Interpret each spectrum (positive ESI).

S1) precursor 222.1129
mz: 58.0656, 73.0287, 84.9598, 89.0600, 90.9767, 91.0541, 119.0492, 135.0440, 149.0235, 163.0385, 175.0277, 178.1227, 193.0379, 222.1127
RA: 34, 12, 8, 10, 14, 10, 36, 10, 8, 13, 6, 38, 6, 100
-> Ion formula probably C12H16NO3+. Confidence 0.61. Retention 0.7 min.
Assigned peaks: 58.0656: C3H8N+ | 73.0287: C3H5O2+ | 91.0541: C7H7+ | 119.0492: C8H7O+ | 135.0440: C8H7O2+ (C4H9NO lost) | 149.0235: C8H5O3+ (C4H11N lost) | 163.0385: C9H7O3+ (C3H9N lost) | 178.1227: C11H16NO+ (CO2 lost) | 222.1127: C12H16NO3+ (precursor)

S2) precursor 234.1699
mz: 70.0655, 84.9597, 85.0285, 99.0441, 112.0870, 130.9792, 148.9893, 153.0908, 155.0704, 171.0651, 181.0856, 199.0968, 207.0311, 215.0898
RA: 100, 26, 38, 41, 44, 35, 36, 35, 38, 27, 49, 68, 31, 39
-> Ion formula probably C11H24NO4+. This scan alone may not settle the call. Retention 0.6 min.

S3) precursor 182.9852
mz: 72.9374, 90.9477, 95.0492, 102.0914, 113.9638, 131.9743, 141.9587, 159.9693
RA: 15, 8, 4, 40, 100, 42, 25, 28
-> Likely inorganic or metal-containing ion. Confidence 0.80. Retention 0.6 min.

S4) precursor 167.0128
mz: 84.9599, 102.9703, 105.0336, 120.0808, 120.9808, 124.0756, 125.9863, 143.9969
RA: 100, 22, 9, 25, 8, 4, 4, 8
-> Likely calcium adduct ion: CaC5H7N2O2+. Confidence 0.86. Retention 0.6 min.

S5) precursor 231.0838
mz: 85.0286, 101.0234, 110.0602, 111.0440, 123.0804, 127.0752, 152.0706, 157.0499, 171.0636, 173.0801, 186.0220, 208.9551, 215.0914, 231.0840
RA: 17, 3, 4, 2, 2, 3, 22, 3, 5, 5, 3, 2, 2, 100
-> Ion C8H16NaO6+, likely [M+Na]+ of C8H16O6; structure open. This scan alone may not settle the call. Confidence 0.88. Retention 0.6 min.
Assigned peaks: 85.0286: C4H5O2+ | 101.0234: C4H5O3+ | 111.0440: C6H7O2+ | 123.0804: C8H11O+ | 127.0752: C7H11O2+ | 157.0499: C7H9O4+ (CH7NaO2 lost) | 171.0636: C6H12NaO4+ (C2H4O2 lost) | 173.0801: C8H13O4+ (H3NaO2 lost) | 231.0840: C8H16NaO6+ (precursor)

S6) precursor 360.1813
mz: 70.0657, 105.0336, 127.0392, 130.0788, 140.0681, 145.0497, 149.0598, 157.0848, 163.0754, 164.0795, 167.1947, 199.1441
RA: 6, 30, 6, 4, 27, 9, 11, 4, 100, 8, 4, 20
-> [M+NH4]+ of C20H22O5; probably Di(propylene glycol) dibenzoate, CC(COCC(C)OC(=O)c1ccccc1)OC(=O)c1ccccc1 or a near isomer. Confidence 0.73. Retention 0.6 min.
Assigned peaks: 105.0336: C7H5O+ | 127.0392: C6H7O3+ | 145.0497: C6H9O4+ | 149.0598: C9H9O2+ | 163.0754: C10H11O2+
Chance of each structure for C20H22O5 [M+NH4]+: Di(propylene glycol) dibenzoate, CC(COCC(C)OC(=O)c1ccccc1)OC(=O)c1ccccc1, p=28% | 2-(2-benzoyloxypropoxy)propyl benzoate, CC(COC(=O)c1ccccc1)OCC(C)OC(=O)c1ccccc1, p=12% | 2-(1-benzoyloxypropan-2-yloxy)propyl benzoate, CC(COC(=O)c1ccccc1)OC(C)COC(=O)c1ccccc1, p=6% | 3-(3-benzoyloxypropoxy)propyl benzoate, O=C(OCCCOCCCOC(=O)c1ccccc1)c1ccccc1, p=4% | something else, p=50%

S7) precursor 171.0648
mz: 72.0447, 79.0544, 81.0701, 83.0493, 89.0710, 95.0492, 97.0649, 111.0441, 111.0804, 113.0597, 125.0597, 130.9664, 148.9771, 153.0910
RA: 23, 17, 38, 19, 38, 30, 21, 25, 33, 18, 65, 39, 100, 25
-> Ion C8H11O4+, likely [M+H]+ of C8H10O4; structure open. Confidence 0.87. Retention 0.6 min.
Assigned peaks: 79.0544: C6H7+ (C2H4O4 lost) | 81.0701: C6H9+ (C2H2O4 lost) | 83.0493: C5H7O+ (C3H4O3 lost) | 95.0492: C6H7O+ (C2H4O3 lost) | 97.0649: C6H9O+ (C2H2O3 lost) | 111.0441: C6H7O2+ (C2H4O2 lost) | 113.0597: C6H9O2+ (C2H2O2 lost) | 125.0597: C7H9O2+ (CH2O2 lost)

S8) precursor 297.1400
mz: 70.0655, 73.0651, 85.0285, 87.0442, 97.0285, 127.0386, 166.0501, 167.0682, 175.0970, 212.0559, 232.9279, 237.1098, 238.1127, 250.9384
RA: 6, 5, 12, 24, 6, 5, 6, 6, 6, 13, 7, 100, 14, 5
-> Small ions: 87.0442 C4H7O2+, 85.0285 C4H5O2+, 73.0651 C4H9O+, 70.0655 C4H8N+. Formula: undetermined. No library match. Retention 0.6 min.

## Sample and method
Source: Homo sapiens
Acquired on: Q Exactive
Study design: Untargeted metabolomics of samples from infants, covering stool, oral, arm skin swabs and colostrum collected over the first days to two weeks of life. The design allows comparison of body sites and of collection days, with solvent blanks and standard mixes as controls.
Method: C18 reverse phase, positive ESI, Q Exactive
Material: feces
Time: day 0
Extract: ethanol-water (9:1)
